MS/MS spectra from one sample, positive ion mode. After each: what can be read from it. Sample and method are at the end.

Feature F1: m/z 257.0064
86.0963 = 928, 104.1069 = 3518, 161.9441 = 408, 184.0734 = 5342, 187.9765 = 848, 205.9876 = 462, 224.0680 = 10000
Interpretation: Unassigned. Observed at 401 s.

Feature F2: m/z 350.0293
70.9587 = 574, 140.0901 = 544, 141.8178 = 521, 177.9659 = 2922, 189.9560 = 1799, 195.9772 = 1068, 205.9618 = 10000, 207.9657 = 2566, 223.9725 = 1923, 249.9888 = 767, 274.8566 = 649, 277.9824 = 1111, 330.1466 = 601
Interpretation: Likely inorganic or metal-containing ion. Confidence 0.80. Observed at 402 s.

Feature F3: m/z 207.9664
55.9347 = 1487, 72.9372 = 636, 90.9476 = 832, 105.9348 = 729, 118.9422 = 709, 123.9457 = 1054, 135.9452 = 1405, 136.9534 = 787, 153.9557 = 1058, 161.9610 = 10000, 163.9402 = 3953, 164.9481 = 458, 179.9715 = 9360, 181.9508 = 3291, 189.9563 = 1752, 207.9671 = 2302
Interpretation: Likely inorganic or metal-containing ion. Confidence 0.80. Observed at 402 s.

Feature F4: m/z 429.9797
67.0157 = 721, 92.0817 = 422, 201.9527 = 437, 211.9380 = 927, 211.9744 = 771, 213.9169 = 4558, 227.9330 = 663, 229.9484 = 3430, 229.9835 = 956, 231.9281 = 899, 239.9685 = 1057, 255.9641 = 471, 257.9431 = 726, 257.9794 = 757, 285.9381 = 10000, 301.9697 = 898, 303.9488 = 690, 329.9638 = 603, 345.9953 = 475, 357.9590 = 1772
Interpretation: Likely inorganic or metal-containing ion. Confidence 0.80. Observed at 402 s.

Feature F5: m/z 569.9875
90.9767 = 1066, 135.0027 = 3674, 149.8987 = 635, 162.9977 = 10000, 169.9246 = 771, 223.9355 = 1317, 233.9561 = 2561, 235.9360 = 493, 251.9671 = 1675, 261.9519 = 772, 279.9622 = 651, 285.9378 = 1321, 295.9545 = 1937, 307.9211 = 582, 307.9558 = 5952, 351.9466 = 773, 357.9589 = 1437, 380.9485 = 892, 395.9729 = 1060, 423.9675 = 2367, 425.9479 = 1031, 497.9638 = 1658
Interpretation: Likely inorganic or metal-containing ion. Confidence 0.80. Observed at 402 s.

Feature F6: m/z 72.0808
55.0545 = 5137 C4H7+, 57.0576 = 1941, 72.0808 = 10000 C4H10N+ (precursor)
Interpretation: Ion C4H10N+, likely [M+H]+ of C4H9N; structure open. Confidence 0.92. Observed at 402 s.
Ranked candidates: Pyrrolidine, C1CCNC1 as [M+H]+ 0.38; 1-amino-2-methylpropan-2-ol, CC(C)(O)CN as [M+H-H2O]+ 0.05; none of these 0.57

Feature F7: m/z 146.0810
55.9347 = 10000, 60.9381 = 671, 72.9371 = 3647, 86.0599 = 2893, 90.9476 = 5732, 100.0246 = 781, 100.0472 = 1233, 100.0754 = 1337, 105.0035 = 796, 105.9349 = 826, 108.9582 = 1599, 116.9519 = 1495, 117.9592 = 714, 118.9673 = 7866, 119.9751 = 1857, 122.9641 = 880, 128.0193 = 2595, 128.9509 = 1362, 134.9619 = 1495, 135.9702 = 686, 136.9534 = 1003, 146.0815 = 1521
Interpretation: Ion C6H12NO3+, likely [M+H]+ of C6H11NO3; structure open. Some main peaks are unassigned, so the spectrum may be mixed. Observed at 403 s.

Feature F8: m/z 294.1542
86.0964 = 10000 C5H12N+, 127.0390 = 479 C6H7O3+, 132.1019 = 1501 C6H14NO2+, 173.0445 = 443, 230.1387 = 853 C11H20NO4+, 258.1333 = 1436 C12H20NO5+, 276.1440 = 2827 C12H22NO6+, 294.1544 = 762 C12H24NO7+ (precursor)
Interpretation: [M+H]+ of C12H23NO7; a weak lead is CC(C)CC(N)C(=O)OCC(O)C(O)C(O)C(O)C=O or something close to it. Confidence 0.56. Observed at 403 s.
Ranked candidates for C12H23NO7 [M+H]+: CC(C)CC(N)C(=O)OCC(O)C(O)C(O)C(O)C=O 0.56; CC(C)CC(N)C(=O)OCC1OC(O)C(O)C(O)C1O 0.05; CC(C)CC(N)C(=O)OC1C(O)OC(CO)C(O)C1O 0.04; CCC(C)C(N)C(=O)OCC(O)C(O)C(O)C(O)C=O 0.03; CC(C)CC(N)C(=O)OC(C=O)C(O)C(O)C(O)CO 0.03; none of these 0.29

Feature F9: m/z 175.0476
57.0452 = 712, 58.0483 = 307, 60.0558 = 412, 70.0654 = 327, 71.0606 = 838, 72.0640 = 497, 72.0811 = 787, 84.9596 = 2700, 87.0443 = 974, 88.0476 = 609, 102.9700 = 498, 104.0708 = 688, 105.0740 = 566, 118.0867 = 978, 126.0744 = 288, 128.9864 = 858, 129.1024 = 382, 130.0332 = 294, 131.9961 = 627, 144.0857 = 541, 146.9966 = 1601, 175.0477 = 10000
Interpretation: Composition C7H8N2NaO2+; not identified further. This ion alone may not settle the call. Observed at 403 s.

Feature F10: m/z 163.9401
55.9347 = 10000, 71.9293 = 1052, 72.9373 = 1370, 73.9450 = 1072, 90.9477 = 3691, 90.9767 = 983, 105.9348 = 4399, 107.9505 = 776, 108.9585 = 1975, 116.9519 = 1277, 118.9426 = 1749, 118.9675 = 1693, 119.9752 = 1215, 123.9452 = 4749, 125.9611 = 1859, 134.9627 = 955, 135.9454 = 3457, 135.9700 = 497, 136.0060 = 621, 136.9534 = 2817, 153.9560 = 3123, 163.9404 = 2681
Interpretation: Likely inorganic or metal-containing ion. Confidence 0.80. Observed at 404 s.

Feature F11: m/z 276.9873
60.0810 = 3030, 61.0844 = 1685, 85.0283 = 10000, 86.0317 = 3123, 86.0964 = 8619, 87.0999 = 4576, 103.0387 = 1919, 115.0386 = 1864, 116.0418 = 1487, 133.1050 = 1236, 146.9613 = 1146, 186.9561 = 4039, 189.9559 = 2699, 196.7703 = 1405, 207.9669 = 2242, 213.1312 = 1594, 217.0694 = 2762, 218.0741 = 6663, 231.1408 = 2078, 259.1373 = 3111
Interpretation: Fragments with one fitting formula: 85.0283 C4H5O2+, 60.0810 C3H10N+. Commonly read as 85.0283 (the acylcarnitine marker), though other structures fit. Observed at 406 s.

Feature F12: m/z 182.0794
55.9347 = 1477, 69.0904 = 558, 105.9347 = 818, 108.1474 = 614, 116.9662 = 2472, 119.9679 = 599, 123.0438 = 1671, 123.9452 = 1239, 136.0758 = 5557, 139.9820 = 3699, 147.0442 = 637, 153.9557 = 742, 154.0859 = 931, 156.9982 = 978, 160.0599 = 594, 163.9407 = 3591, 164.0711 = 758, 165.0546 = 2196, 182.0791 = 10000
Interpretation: Fragments with one fitting formula: 154.0859 C8H12NO2+, 136.0758 C8H10NO+, 123.0438 C7H7O2+. Commonly read as 136.0758 (tyrosine immonium), though other structures fit. Observed at 406 s.

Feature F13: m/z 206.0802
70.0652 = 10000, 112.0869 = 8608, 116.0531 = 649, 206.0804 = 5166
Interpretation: Tentative formulas, best first: C6H13ClN5O+ 0.17. Fragments with one fitting formula: 112.0869 C5H10N3+, 70.0652 C4H8N+. Commonly read as 70.0652 (proline immonium), though other structures fit. Observed at 408 s.

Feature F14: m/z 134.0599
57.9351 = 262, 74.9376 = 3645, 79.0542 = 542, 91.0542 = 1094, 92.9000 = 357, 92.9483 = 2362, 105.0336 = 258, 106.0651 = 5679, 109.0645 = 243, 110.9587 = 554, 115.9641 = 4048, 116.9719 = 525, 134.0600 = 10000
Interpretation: Composition C8H8NO+; not identified further. This scan alone may not settle the call. Observed at 408 s.

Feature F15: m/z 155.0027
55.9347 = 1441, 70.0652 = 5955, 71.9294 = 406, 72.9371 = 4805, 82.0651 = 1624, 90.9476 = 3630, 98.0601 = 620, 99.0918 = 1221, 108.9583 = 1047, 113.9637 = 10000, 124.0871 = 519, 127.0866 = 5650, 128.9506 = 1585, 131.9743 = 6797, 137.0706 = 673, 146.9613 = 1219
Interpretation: Likely inorganic or metal-containing ion. Confidence 0.80. Observed at 409 s.

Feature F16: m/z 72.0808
55.0546 = 3796 C4H7+, 57.0576 = 1458, 72.0808 = 10000 C4H10N+ (precursor)
Interpretation: Ion C4H10N+, likely [M+H]+ of C4H9N; structure open. Confidence 0.92. Observed at 410 s.
Ranked candidates: Pyrrolidine, C1CCNC1 as [M+H]+ 0.38; 1-amino-2-methylpropan-2-ol, CC(C)(O)CN as [M+H-H2O]+ 0.05; none of these 0.57

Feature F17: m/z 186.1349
72.9371 = 931, 84.0808 = 10000 C5H10N+, 85.0282 = 763, 90.9476 = 550, 113.9636 = 4976, 114.0551 = 673, 126.0550 = 1038, 126.1025 = 7812 C6H12N3+, 131.9740 = 2222, 141.9586 = 622, 150.0051 = 423, 159.9691 = 1392, 186.1350 = 4058 C7H16N5O+ (precursor)
Interpretation: Best ion formula, uncertain: C7H16N5O+. Confidence 0.63. Observed at 411 s.

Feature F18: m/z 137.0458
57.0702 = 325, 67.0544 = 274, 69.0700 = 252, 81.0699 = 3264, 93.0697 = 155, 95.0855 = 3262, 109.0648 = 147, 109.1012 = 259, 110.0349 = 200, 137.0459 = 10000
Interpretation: Ion C5H5N4O+, likely [M+H]+ of C5H4N4O; structure open. Observed at 413 s.

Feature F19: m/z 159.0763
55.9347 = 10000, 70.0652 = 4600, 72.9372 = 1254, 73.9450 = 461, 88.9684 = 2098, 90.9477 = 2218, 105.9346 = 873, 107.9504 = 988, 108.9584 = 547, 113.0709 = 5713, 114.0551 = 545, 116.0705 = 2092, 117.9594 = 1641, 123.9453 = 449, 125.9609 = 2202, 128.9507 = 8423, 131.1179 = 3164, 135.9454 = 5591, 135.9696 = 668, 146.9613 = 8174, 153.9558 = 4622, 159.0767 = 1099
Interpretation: Likely inorganic or metal-containing ion. Confidence 0.80. Observed at 414 s.

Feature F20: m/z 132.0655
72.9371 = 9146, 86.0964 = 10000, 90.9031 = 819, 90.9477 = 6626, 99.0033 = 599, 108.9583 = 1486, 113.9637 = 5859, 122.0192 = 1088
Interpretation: Best ion formula, uncertain: C5H10NO3+. Some main peaks are unassigned, so the spectrum may be mixed. Observed at 414 s.

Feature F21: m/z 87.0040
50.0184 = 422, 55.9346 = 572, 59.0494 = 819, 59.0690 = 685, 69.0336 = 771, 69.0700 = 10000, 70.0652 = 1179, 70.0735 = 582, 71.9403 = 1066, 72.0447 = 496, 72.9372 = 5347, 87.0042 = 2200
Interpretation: Unassigned. Observed at 414 s.

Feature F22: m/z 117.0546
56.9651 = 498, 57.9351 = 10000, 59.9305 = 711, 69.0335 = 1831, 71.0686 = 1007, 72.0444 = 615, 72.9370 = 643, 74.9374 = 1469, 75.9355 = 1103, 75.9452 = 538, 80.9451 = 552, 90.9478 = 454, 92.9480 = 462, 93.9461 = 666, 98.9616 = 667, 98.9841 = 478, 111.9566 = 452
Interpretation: Ion C5H9O3+, likely [M+H]+ of C5H8O3; structure open. Observed at 414 s.

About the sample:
Source: Homo sapiens
Preparation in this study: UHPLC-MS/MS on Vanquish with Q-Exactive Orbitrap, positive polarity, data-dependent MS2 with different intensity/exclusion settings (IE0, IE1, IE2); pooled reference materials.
Material: serum
Method: LC-MS/MS positive, data-dependent MS2 setting IE1
Study: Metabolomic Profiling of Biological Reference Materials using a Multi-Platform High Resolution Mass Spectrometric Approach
